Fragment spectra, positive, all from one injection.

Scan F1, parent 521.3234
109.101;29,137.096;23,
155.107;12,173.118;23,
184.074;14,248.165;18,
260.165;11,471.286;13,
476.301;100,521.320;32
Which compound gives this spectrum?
Ion C28H45N2O7+, likely [M+H]+ of C28H44N2O7; structure open. Confidence 0.89. Retention 4.8 min.
Peak assignments: m/z 109.101 C8H13+; m/z 137.096 C9H13O+; m/z 155.107 C9H15O2+; m/z 173.118 C9H17O3+; m/z 184.074 C9H12O4+•; m/z 248.165 C15H22NO2+; m/z 260.165 C16H22NO2+; m/z 471.286 C27H39N2O5+; m/z 476.301 C27H42NO6+; m/z 521.320 precursor

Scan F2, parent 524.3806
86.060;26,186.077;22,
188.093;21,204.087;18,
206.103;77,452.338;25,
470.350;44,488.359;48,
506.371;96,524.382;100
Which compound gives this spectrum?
Best ion formula, uncertain: C27H50N5O5+. Confidence 0.76. Retention 4.8 min.
Peak assignments: m/z 86.060 C4H8NO+; m/z 470.350 C27H44N5O2+; m/z 488.359 C27H46N5O3+; m/z 506.371 C27H48N5O4+; m/z 524.382 precursor

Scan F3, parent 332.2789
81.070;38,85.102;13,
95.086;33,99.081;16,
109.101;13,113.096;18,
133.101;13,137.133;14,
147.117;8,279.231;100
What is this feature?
Ion C18H38NO4+, likely [M+NH4]+ of C18H34O4; structure open. Confidence 0.95. Retention 4.8 min.
Peak assignments: m/z 81.070 C6H9+; m/z 85.102 C6H13+; m/z 95.086 C7H11+; m/z 99.081 C6H11O+; m/z 109.101 C8H13+; m/z 113.096 C7H13O+; m/z 133.101 C10H13+; m/z 137.133 C10H17+; m/z 147.117 C11H15+; m/z 279.231 C18H31O2+

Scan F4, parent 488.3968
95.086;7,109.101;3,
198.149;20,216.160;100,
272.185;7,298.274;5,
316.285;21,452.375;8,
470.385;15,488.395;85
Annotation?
Mass differences fit H2O to 470.385. Candidate ion formulas, none certain: C27H54NO6+ (98% of fragment height). Top candidate: [M+H]+ of C27H53NO6. Assuming C27H54NO6+: fragments: 470.385 C27H52NO5+, 452.375 C27H50NO4+, 316.285 C18H38NO3+, 298.274 C18H36NO2+, 272.185 C14H26NO4+, 216.160 C11H22NO3+, 198.149 C11H20NO2+, 95.086 C7H11+. Retention 4.9 min.

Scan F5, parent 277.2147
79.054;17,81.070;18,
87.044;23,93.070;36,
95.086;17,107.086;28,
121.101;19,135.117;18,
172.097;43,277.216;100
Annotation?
Composition C18H29O2+; not identified further. Confidence 1.00. Retention 4.9 min.
Peak assignments: m/z 79.054 C6H7+; m/z 81.070 C6H9+; m/z 87.044 C4H7O2+; m/z 93.070 C7H9+; m/z 95.086 C7H11+; m/z 107.086 C8H11+; m/z 121.101 C9H13+; m/z 135.117 C10H15+; m/z 277.216 precursor

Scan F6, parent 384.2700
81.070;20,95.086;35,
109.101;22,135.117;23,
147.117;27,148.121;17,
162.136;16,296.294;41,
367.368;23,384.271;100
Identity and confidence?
By mass alone: 147.117 C11H15+, 135.117 C10H15+, 109.101 C8H13+, 95.086 C7H11+, 81.070 C6H9+. Retention 4.9 min.

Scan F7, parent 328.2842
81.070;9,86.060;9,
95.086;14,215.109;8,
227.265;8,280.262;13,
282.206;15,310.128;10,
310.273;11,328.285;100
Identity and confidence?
Composition C19H38NO3+; not identified further. Confidence 0.92. Retention 4.9 min.
Peak assignments: m/z 81.070 C6H9+; m/z 86.060 C4H8NO+; m/z 95.086 C7H11+; m/z 280.262 C18H34NO+; m/z 310.273 C19H36NO2+; m/z 328.285 precursor

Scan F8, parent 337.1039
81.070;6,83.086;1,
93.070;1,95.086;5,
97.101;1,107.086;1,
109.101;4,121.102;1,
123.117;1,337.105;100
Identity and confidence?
Ion C18H18NaO5+, likely [M+Na]+ of C18H18O5; structure open. Confidence 0.78. Retention 5.0 min.
Peak assignments: m/z 81.070 C6H9+; m/z 83.086 C6H11+; m/z 93.070 C7H9+; m/z 95.086 C7H11+; m/z 97.101 C7H13+; m/z 107.086 C8H11+; m/z 109.101 C8H13+; m/z 121.102 C9H13+; m/z 337.105 precursor

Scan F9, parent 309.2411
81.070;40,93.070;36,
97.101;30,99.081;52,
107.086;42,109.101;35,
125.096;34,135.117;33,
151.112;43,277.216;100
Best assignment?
Probably FA 18:3;O methyl ester, C19H32O3, as [M+H]+. Confidence 0.74. Retention 5.0 min.
Peak assignments: m/z 81.070 C6H9+; m/z 93.070 C7H9+; m/z 97.101 C7H13+; m/z 99.081 C6H11O+; m/z 107.086 C8H11+; m/z 109.101 C8H13+; m/z 125.096 C8H13O+; m/z 135.117 C10H15+; m/z 151.112 C10H15O+; m/z 277.216 C18H29O2+

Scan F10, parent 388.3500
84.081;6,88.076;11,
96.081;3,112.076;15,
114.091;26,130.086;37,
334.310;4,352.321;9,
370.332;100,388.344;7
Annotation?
By mass alone: 88.076 C4H10NO+, 84.081 C5H10N+. Retention 5.0 min.

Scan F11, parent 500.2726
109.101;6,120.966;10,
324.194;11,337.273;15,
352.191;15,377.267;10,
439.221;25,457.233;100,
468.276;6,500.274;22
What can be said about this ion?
Probably LPE 18:2, C23H44NO7P, as [M+Na]+. This scan alone may not settle the call. Confidence 0.77. Retention 5.0 min.
Peak assignments: m/z 109.101 C8H13+; m/z 324.194 C14H31NO5P+; m/z 377.267 C21H38NaO4+; m/z 439.221 C21H37NaO6P+; m/z 457.233 C21H39NaO7P+; m/z 500.274 precursor

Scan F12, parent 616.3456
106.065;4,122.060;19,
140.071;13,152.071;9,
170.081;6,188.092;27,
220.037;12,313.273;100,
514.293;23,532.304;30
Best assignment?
Ion C27H55NO12P+, likely [M+H]+ of C27H54NO12P; structure open. Class: Glycerophospholipids. Confidence 0.82. Retention 5.0 min.
Possible structures for C27H54NO12P [M+H]+ (probability): CCCCCCCCCCCCCCCC(=O)OCC(O)COP(=O)(O)OCCNCC1(O)OCC(O)C(O)C1O (34%); CCCCCCCCCCCCCCCC(=O)OC(CO)COP(=O)(O)OCCNCC1(O)OCC(O)C(O)C1O (12%); none of these (54%)
Peak assignments: m/z 106.065 C7H8N+; m/z 122.060 C7H8NO+; m/z 140.071 C7H10NO2+; m/z 152.071 C8H10NO2+; m/z 170.081 C8H12NO3+; m/z 188.092 C8H14NO4+; m/z 220.037 C7H11NO5P+; m/z 313.273 C19H37O3+; m/z 514.293 C26H45NO7P+; m/z 532.304 C26H47NO8P+

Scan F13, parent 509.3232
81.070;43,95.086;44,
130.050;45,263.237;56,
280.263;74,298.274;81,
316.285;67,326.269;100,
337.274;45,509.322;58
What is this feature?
By mass alone: 130.050 C5H8NO3+, 95.086 C7H11+, 81.070 C6H9+. Candidate ion formulas, none certain: C27H45N2O7+ (100% of fragment height). Retention 5.1 min.

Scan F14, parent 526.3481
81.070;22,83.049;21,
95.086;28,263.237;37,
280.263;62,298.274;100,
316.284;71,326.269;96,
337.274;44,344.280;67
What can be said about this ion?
Candidate ion formulas, none certain: C27H48N3O7+ (100% of fragment height). Assuming C27H48N3O7+: main product ions: 344.280 C19H38NO4+, 337.274 C21H37O3+, 326.269 C19H36NO3+, 316.284 C18H38NO3+, 298.274 C18H36NO2+, 280.263 C18H34NO+, 263.237 C18H31O+, 95.086 C7H11+, 83.049 C5H7O+, 81.070 C6H9+. Retention 5.1 min.

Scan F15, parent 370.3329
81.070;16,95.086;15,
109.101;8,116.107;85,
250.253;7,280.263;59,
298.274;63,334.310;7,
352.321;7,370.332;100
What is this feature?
A weak lead: Cer 22:1;O2, C22H43NO3, [M+H]+. Confidence 0.62. Retention 5.2 min.
Peak assignments: m/z 81.070 C6H9+; m/z 95.086 C7H11+; m/z 109.101 C8H13+; m/z 116.107 C6H14NO+; m/z 250.253 C17H32N+; m/z 280.263 C18H34NO+; m/z 298.274 C18H36NO2+; m/z 334.310 C22H40NO+; m/z 352.321 C22H42NO2+; m/z 370.332 precursor

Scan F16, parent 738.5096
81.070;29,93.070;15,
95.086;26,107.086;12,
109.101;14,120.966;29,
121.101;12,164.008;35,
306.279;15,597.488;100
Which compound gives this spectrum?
A weak lead: PE 36:5, C41H72NO8P, [M+H]+. Confidence 0.67. Retention 5.2 min.
Peak assignments: m/z 81.070 C6H9+; m/z 93.070 C7H9+; m/z 95.086 C7H11+; m/z 107.086 C8H11+; m/z 109.101 C8H13+; m/z 121.101 C9H13+; m/z 306.279 C20H36NO+; m/z 597.488 C39H65O4+

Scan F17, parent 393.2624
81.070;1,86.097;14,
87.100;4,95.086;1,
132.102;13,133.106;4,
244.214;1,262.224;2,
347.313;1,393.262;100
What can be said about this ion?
By mass alone: 95.086 C7H11+, 86.097 C5H12N+, 81.070 C6H9+. Retention 5.2 min.

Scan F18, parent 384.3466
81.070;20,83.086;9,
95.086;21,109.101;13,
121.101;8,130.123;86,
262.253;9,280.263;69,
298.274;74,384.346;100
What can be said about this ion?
A weak lead: Cer 23:1;O2, C23H45NO3, [M+H]+. Confidence 0.64. Retention 5.3 min.
Peak assignments: m/z 81.070 C6H9+; m/z 83.086 C6H11+; m/z 95.086 C7H11+; m/z 109.101 C8H13+; m/z 121.101 C9H13+; m/z 130.123 C7H16NO+; m/z 280.263 C18H34NO+; m/z 298.274 C18H36NO2+; m/z 384.346 precursor

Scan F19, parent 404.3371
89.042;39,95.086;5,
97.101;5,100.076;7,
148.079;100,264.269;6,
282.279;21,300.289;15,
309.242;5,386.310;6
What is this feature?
By mass alone: 100.076 C5H10NO+, 97.101 C7H13+, 95.086 C7H11+. Retention 5.3 min.

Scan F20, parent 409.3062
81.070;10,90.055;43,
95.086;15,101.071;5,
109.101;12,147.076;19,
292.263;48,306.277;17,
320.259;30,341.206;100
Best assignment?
Ion C23H41N2O4+, likely [M+H]+ of C23H40N2O4; structure open. Class: Carboxylic acids and derivatives. Confidence 0.93. Retention 5.4 min.
Peak assignments: m/z 81.070 C6H9+; m/z 90.055 C3H8NO2+; m/z 95.086 C7H11+; m/z 101.071 C4H9N2O+; m/z 109.101 C8H13+; m/z 147.076 C5H11N2O3+; m/z 292.263 C19H34NO+; m/z 306.277 C20H36NO+; m/z 320.259 C20H34NO2+

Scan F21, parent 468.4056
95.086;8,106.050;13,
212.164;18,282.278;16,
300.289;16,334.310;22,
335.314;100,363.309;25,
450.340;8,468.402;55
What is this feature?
By mass alone: 106.050 C3H8NO3+, 95.086 C7H11+. Retention 5.4 min.

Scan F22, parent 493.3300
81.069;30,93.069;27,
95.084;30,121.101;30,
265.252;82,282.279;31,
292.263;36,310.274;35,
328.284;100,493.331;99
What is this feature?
By mass alone: 121.101 C9H13+. Retention 5.4 min.

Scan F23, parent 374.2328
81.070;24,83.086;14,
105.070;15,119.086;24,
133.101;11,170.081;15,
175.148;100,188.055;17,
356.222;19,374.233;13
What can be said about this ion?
Tentatively Equisetin, CC=CC1C=CC2CC(C)CCC2C1(C)C(O)=C1C(=O)C(CO)N(C)C1=O or a related isomer (C22H31NO4, [M+H]+). Confidence 0.67. Retention 5.4 min.
Possible structures for C22H31NO4 [M+H]+ (probability): Equisetin, CC=CC1C=CC2CC(C)CCC2C1(C)C(O)=C1C(=O)C(CO)N(C)C1=O (34%); Paecilosetin, CC=CC1C=CC2CC(C)CCC2C1(C)C(O)=C1C(=O)NC(C(C)O)C1=O (16%); none of these (50%)
Peak assignments: m/z 81.070 C6H9+; m/z 83.086 C6H11+; m/z 105.070 C8H9+; m/z 119.086 C9H11+; m/z 133.101 C10H13+; m/z 170.081 C8H12NO3+; m/z 175.148 C13H19+; m/z 356.222 C22H30NO3+; m/z 374.233 precursor

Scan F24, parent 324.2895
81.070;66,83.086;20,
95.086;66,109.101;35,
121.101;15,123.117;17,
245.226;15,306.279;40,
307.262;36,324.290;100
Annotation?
Ion C20H38NO2+, likely [M+H]+ of C20H37NO2; structure open. Confidence 0.97. Retention 5.4 min.
Peak assignments: m/z 81.070 C6H9+; m/z 83.086 C6H11+; m/z 95.086 C7H11+; m/z 109.101 C8H13+; m/z 121.101 C9H13+; m/z 123.117 C9H15+; m/z 245.226 C18H29+; m/z 306.279 C20H36NO+; m/z 307.262 C20H35O2+; m/z 324.290 precursor

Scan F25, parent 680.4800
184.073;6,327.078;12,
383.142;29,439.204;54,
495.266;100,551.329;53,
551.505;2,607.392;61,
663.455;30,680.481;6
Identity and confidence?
[M+NH4]+ of C42H63O4P; best candidate, uncertain: Tris(2,4-di-tert-butylphenyl)phosphate, CC(C)(C)c1ccc(OP(=O)(Oc2ccc(C(C)(C)C)cc2C(C)(C)C)Oc2ccc(C(C)(C)C)cc2C(C)(C)C)c(C(C)(C)C)c1. Class: Organic phosphoric acids and derivatives. Confidence 0.59. Retention 5.4 min.
Possible structures for C42H63O4P [M+NH4]+ (probability): Tris(2,4-di-tert-butylphenyl)phosphate, CC(C)(C)c1ccc(OP(=O)(Oc2ccc(C(C)(C)C)cc2C(C)(C)C)Oc2ccc(C(C)(C)C)cc2C(C)(C)C)c(C(C)(C)C)c1 (59%); none of these (41%)
Peak assignments: m/z 184.073 C5H15NO4P+; m/z 327.078 C18H16O4P+; m/z 383.142 C22H24O4P+; m/z 439.204 C26H32O4P+; m/z 495.266 C30H40O4P+; m/z 551.329 C34H48O4P+; m/z 607.392 C38H56O4P+; m/z 663.455 C42H64O4P+; m/z 680.481 precursor

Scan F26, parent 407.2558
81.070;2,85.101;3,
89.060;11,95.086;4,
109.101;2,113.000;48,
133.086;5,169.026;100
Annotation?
Ion C20H40O6P+, likely [M+H]+ of C20H39O6P; structure open. Confidence 0.80. Retention 5.5 min.
Possible structures (probability): CCCCCCCCCCCCCCCC(=O)OCC1COP(=O)(OC)O1 as [M+H]+ (in silico) (16%); CCCCCCCCCCCCCCCC(=O)OCC(O)COP(=O)(O)OC as [M+H-H2O]+ (9%); none of these (75%)
Peak assignments: m/z 89.060 C4H9O2+; m/z 113.000 CH6O4P+; m/z 133.086 C6H13O3+; m/z 169.026 C4H10O5P+

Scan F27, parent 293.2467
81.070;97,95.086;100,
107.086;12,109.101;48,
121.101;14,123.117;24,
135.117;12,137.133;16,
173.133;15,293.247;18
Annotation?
A weak lead: FA 18:3 methyl ester, C19H32O2, [M+H]+. Confidence 0.54. Retention 5.5 min.
Peak assignments: m/z 81.070 C6H9+; m/z 95.086 C7H11+; m/z 107.086 C8H11+; m/z 109.101 C8H13+; m/z 121.101 C9H13+; m/z 123.117 C9H15+; m/z 135.117 C10H15+; m/z 137.133 C10H17+; m/z 293.247 precursor

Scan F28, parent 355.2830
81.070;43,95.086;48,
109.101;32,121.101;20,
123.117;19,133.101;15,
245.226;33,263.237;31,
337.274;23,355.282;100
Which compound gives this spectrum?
Ion C21H39O4+, likely [M+H]+ of C21H38O4; structure open. Confidence 0.95. Retention 5.5 min.
Peak assignments: m/z 81.070 C6H9+; m/z 95.086 C7H11+; m/z 109.101 C8H13+; m/z 121.101 C9H13+; m/z 123.117 C9H15+; m/z 133.101 C10H13+; m/z 245.226 C18H29+; m/z 263.237 C18H31O+; m/z 337.274 C21H37O3+; m/z 355.282 precursor

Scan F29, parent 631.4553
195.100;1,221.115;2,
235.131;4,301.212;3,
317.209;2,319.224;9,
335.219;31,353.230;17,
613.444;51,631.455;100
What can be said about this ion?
Ion C36H64NaO7+, likely [M+Na]+ of C36H64O7; structure open. Class: Fatty Acyls. Confidence 0.89. Retention 5.6 min.
Peak assignments: m/z 235.131 C12H20NaO3+; m/z 301.212 C18H30NaO2+; m/z 319.224 C18H32NaO3+; m/z 335.219 C18H32NaO4+; m/z 353.230 C18H34NaO5+; m/z 613.444 C36H62NaO6+; m/z 631.455 precursor

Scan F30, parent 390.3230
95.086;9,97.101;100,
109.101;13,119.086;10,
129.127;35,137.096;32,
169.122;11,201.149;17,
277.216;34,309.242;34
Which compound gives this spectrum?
Best ion formula, uncertain: C21H44NO5+. Confidence 0.59. Retention 5.6 min.
Peak assignments: m/z 95.086 C7H11+; m/z 97.101 C7H13+; m/z 109.101 C8H13+; m/z 119.086 C9H11+; m/z 129.127 C8H17O+; m/z 137.096 C9H13O+; m/z 169.122 C10H17O2+; m/z 201.149 C11H21O3+; m/z 277.216 C18H29O2+; m/z 309.242 C19H33O3+

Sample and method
Organism or sample type: Zea mays, Bacillus subtilis
MS platform: Q-Exactive
Preparation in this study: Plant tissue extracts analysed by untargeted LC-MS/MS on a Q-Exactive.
This injection: time: time point T4; material: seed
Project: Corn Time Laps II
